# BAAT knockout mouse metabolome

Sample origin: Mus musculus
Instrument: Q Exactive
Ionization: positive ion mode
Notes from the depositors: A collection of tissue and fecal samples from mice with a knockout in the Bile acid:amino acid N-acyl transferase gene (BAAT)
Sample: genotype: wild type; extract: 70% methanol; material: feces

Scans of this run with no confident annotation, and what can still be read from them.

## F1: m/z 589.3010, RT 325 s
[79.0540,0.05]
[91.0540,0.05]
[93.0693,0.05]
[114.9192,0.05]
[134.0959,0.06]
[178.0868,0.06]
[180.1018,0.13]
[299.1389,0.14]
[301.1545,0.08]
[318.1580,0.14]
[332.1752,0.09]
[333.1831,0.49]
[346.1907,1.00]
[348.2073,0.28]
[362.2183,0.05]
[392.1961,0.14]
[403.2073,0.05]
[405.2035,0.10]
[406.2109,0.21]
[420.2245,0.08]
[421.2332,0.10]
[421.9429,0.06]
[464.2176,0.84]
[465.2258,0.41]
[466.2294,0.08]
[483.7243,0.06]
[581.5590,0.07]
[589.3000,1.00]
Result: Assigned ions: 465.2258 C28H33O6+, 464.2176 C26H30N3O5+, 348.2073 C22H26N3O+, 346.1907 C22H24N3O+. Likely formula C33H40N4O6 ([M+H]+, ion C33H41N4O6+). Likely class: Tetrapyrroles and derivatives.
Candidates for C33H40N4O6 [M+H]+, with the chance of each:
  CC=C1C(=CC2=NC(=Cc3[nH]c(CC4NC(=O)C(CC)=C4C)c(C)c3CCC(=O)O)C(CCC(=O)O)=C2C)NC(=O)C1C (in silico), p=0.10
  none of these, p=0.90

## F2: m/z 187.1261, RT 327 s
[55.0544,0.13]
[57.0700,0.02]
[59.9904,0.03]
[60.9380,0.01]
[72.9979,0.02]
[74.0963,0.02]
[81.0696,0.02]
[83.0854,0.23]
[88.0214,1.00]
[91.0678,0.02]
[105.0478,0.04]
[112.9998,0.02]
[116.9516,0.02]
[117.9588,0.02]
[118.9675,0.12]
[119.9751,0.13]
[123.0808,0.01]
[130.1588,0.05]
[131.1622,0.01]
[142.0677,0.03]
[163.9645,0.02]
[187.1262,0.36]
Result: Likely 3-cyclohexyl-1,1-dimethylthiourea, CN(C)C(=S)NC1CCCCC1 (C9H18N2S, [M+H]+). Likely class: Thioureas.
Candidates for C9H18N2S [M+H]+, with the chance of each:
  3-cyclohexyl-1,1-dimethylthiourea, CN(C)C(=S)NC1CCCCC1, p=0.74
  none of these, p=0.26

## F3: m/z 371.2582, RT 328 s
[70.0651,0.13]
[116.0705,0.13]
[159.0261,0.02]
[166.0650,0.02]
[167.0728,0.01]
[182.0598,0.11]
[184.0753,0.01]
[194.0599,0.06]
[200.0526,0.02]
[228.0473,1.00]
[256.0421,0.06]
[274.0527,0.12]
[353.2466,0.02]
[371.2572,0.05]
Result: Low-mass fragments fit 116.0705 C5H10NO2+, 70.0651 C4H8N+. No formula scored well. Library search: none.

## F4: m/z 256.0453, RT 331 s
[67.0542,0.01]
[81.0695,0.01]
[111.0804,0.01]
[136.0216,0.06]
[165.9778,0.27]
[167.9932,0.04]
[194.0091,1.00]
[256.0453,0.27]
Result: Assigned ions: 194.0091 C9H8NS2+, 165.9778 C7H4NS2+. Likely 2-[2-(1,3-benzothiazol-2-ylsulfanyl)ethoxy]ethanol, OCCOCCSc1nc2ccccc2s1 (C11H13NO2S2, [M+H]+). Likely class: Benzothiazoles.
Candidates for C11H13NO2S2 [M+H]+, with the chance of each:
  2-[2-(1,3-benzothiazol-2-ylsulfanyl)ethoxy]ethanol, OCCOCCSc1nc2ccccc2s1, p=0.79
  none of these, p=0.21

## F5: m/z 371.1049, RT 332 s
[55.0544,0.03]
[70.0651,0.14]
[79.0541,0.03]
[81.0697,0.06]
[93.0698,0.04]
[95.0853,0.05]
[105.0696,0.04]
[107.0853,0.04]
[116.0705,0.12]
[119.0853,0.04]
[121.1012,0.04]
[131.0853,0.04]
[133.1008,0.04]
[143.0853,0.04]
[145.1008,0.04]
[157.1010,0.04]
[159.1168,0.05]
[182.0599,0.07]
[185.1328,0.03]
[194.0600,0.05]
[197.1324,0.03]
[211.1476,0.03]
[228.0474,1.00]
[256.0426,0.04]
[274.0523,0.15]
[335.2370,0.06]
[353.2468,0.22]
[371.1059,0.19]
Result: Best ion formula, uncertain: C19H19N2O4S+. Likely class: Carboxylic acids and derivatives.

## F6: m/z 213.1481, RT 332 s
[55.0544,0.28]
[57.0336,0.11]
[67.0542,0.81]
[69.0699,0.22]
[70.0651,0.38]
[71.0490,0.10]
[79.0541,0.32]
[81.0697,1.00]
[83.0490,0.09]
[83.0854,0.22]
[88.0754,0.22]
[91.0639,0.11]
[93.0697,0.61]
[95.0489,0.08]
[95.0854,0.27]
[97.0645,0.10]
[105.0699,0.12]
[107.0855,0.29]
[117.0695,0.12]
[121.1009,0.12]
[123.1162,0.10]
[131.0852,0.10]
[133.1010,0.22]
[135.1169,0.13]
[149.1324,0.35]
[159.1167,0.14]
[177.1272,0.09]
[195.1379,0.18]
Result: Mass differences fit H2O to 195.1379, 3 H2O to 159.1167, CH2O2 + H2O to 149.1324. Low-mass fragments fit 93.0697 C7H9+, 81.0697 C6H9+, 67.0542 C5H7+. No formula scored well. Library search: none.

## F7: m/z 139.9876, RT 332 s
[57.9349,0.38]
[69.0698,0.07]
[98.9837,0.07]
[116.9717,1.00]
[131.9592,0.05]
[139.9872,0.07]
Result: Reads as inorganic or metal-containing ion.

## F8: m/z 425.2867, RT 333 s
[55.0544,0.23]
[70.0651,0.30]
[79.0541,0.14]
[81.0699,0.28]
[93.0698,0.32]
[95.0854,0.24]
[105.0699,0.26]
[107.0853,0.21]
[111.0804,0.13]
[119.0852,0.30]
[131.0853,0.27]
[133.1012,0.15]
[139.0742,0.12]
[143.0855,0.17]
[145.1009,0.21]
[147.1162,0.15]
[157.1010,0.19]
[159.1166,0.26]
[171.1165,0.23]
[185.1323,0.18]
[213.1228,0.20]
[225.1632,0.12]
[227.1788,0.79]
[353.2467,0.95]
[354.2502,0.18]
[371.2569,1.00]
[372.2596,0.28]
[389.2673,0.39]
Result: Low-mass fragments fit 119.0852 C9H11+, 93.0698 C7H9+, 70.0651 C4H8N+. No formula scored well. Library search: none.

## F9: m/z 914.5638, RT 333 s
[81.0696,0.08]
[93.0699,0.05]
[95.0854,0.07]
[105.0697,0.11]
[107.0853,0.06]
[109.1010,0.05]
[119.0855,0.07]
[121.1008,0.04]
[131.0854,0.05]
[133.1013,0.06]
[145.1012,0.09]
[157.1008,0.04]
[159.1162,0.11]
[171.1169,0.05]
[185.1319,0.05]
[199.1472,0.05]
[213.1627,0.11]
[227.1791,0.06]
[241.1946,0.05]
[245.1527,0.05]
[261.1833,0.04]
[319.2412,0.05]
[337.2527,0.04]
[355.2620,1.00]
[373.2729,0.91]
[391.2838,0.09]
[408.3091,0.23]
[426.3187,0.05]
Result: Low-mass fragments fit 159.1162 C12H15+, 145.1012 C11H13+, 105.0697 C8H9+. No formula scored well. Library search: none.

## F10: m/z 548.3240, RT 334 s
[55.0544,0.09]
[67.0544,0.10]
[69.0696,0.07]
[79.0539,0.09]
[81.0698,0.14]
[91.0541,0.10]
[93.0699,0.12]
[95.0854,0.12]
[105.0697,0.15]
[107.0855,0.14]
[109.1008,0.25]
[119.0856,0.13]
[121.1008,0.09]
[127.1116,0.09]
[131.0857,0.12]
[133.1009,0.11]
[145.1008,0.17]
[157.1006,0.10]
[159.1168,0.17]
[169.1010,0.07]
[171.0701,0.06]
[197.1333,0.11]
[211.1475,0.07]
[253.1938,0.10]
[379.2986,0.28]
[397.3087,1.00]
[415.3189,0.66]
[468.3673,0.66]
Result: Mass differences fit SO3 to 468.3673. Fragments: 468.3673 C27H50NO5+, 145.1008 C11H13+, 109.1008 C8H13+. Composition C27H50NO8S+; not identified further. Likely class: Steroids and steroid derivatives.

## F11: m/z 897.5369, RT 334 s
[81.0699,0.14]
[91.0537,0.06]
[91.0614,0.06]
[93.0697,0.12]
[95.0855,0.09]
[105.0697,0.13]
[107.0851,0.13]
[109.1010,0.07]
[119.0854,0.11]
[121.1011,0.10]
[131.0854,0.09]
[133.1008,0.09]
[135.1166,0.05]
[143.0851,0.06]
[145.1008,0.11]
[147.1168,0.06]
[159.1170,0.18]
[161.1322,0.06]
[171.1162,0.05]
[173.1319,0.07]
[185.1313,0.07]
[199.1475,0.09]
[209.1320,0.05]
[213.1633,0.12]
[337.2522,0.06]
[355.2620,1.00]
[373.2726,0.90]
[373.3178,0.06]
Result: Low-mass fragments fit 159.1170 C12H15+, 107.0851 C8H11+, 81.0699 C6H9+. No formula scored well. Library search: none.

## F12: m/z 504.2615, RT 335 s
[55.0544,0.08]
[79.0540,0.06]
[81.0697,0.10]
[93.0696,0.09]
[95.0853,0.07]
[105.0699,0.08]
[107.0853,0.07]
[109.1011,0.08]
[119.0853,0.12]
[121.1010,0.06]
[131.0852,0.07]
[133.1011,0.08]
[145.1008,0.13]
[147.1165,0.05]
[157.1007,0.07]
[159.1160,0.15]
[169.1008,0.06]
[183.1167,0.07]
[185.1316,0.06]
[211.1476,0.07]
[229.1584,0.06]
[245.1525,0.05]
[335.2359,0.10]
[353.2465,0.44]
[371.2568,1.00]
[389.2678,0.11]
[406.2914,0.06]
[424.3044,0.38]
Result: Mass differences fit SO3 to 424.3044. Main product ions: 424.3044 C24H42NO5+, 159.1160 C12H15+, 145.1008 C11H13+. Composition C24H42NO8S+; not identified further.

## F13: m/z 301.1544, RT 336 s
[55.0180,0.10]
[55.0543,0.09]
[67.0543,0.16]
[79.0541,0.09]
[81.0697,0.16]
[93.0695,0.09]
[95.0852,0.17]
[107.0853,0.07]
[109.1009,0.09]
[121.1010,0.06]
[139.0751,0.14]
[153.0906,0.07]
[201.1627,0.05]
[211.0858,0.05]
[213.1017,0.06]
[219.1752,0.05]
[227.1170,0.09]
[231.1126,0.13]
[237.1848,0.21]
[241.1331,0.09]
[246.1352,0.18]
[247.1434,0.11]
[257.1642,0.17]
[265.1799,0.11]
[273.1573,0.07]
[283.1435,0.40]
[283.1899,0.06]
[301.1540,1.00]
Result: Mass differences fit H2O to 283.1435, CO2 to 257.1642, C2H4O2 to 241.1331. Main product ions: 283.1435 C17H19N2O2+, 95.0852 C7H11+. Likely formula C17H20N2O3 ([M+H]+, ion C17H21N2O3+).
Candidates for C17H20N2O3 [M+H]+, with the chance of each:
  C=CC1=C(C)C(=O)NC1=CC1=NC(C)C(CCC(=O)O)=C1C, p=0.17
  C=CC1=C(C)C(=Cc2[nH]c(C)c(CCC(=O)O)c2C)NC1=O, p=0.06
  none of these, p=0.77

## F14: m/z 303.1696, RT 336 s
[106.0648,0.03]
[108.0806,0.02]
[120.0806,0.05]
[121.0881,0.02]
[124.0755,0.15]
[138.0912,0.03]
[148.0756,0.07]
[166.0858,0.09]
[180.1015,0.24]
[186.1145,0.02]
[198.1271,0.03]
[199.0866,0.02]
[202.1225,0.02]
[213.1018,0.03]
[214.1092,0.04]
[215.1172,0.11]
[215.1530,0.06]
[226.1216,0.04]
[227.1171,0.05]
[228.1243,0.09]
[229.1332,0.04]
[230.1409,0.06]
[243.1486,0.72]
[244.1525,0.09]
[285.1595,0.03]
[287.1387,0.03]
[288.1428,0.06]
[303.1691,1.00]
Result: Mass differences fit C2H4O2 to 243.1486. Tentatively CCC1=C(C)C(=O)NC1=Cc1[nH]c(C)c(CCC(=O)O)c1C or a related isomer (C17H22N2O3, [M+H]+).
Candidates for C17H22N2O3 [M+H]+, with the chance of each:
  CCC1=C(C)C(=O)NC1=Cc1[nH]c(C)c(CCC(=O)O)c1C, p=0.36
  CCC1=C(CC)C(=Cc2[nH]cc(CCC(=O)O)c2C)NC1=O, p=0.03
  none of these, p=0.61

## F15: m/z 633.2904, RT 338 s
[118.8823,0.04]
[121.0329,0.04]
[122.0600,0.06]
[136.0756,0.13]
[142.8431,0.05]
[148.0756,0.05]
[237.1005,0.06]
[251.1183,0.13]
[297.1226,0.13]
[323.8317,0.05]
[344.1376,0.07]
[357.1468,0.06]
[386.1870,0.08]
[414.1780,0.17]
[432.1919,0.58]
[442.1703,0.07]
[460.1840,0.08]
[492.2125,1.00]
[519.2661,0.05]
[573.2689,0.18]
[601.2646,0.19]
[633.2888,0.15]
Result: Mass differences fit CH4O to 601.2646, C2H4O2 to 573.2689. Likely formula C34H40N4O8 ([M+H]+, ion C34H41N4O8+). Likely class: Tetrapyrroles and derivatives.
Candidates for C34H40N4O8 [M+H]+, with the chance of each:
  C=CC1=C(C)C(CC2=NC(=C3c4[nH]c(CC5NC(=O)C(C)=C5CCO)c(C)c4C(=O)C3C(=O)OC)C(CCC(=O)O)C2C)NC1=O (in silico), p=0.15
  COC(=O)C1C(=O)c2c([nH]c(Cc3[nH]c(C=O)c(C)c3CCO)c2C)C1=C1N=C(CC2NC(=O)C(C)=C2C)C(C)C1CCC(=O)O (in silico), p=0.03
  none of these, p=0.82

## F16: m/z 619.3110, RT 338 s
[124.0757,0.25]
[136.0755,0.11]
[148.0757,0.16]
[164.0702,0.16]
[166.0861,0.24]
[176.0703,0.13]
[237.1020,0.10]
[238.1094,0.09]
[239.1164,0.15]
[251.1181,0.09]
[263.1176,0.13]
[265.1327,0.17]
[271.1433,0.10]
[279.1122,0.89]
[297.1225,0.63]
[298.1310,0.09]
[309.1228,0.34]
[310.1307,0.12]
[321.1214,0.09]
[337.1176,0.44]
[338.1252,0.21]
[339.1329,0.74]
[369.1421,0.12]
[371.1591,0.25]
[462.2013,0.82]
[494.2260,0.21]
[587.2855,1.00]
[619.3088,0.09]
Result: Mass differences fit CH4O to 587.2855. Peaks explained: 587.2855 C33H39N4O6+, 462.2013 C26H28N3O5+, 279.1122 C17H15N2O2+. Likely formula C34H42N4O7 ([M+H]+, ion C34H43N4O7+). Likely class: Tetrapyrroles and derivatives.
Candidates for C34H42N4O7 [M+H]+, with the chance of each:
  CCC1=C(C)C(Cc2[nH]c(C3c4[nH]c(CC5NC(=O)C(C)=C5CC)c(C)c4C(=O)C3C(=O)OC)c(CCC(=O)O)c2C)NC1=O (in silico), p=0.13
  none of these, p=0.87

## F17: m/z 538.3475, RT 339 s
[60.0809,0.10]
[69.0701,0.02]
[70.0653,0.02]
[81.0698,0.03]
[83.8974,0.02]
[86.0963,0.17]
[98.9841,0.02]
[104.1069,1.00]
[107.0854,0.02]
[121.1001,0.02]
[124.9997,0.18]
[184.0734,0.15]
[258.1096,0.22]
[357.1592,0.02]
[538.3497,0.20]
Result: A weak lead: LPC 18:1;O, C26H52NO8P, [M+H]+.

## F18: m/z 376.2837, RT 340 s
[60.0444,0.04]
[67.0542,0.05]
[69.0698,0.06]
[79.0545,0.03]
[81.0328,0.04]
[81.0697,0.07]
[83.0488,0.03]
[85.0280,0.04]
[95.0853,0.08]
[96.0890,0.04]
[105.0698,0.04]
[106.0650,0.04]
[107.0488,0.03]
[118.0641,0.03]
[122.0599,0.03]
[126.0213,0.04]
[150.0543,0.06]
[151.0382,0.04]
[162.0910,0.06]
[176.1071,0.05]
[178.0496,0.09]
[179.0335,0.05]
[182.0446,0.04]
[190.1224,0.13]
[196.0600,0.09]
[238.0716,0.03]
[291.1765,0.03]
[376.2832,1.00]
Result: Best ion formula, uncertain: C23H38NO3+.

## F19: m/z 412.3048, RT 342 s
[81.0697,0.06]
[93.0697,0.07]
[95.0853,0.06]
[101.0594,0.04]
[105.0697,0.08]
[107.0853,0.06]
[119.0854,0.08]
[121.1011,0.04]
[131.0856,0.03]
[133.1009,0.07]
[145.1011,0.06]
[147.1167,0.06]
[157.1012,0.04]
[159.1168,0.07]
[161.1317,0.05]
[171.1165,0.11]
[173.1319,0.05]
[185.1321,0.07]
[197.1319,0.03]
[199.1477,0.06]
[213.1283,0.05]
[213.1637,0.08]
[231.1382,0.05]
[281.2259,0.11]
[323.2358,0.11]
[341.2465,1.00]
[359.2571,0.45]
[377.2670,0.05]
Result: Tentatively Norcholic acid, CC(CC(=O)O)C1CCC2C3C(O)CC4CC(O)CCC4(C)C3CC(O)C12C (C23H38O5, [M+NH4]+). Likely class: Steroids and steroid derivatives.
Candidates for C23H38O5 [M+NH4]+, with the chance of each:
  Norcholic acid, CC(CC(=O)O)C1CCC2C3C(O)CC4CC(O)CCC4(C)C3CC(O)C12C, p=0.53
  CC(CCC(=O)O)C1CCC2C1C(O)CC1C2C(O)CC2CC(O)CCC21C, p=0.08
  CC(CCC(=O)O)C1CCC2C3C(O)CC4CC(O)CCC4C3CC(O)C12C, p=0.05
  Noravicholic acid, CC(CC(=O)O)C1C(O)CC2C3C(O)CC4CC(O)CCC4(C)C3CCC21C, p=0.04
  CC(CCC(=O)O)C1C(O)CC2C1CCC1C2C(O)CC2CC(O)CCC21C, p=0.04
  none of these, p=0.26
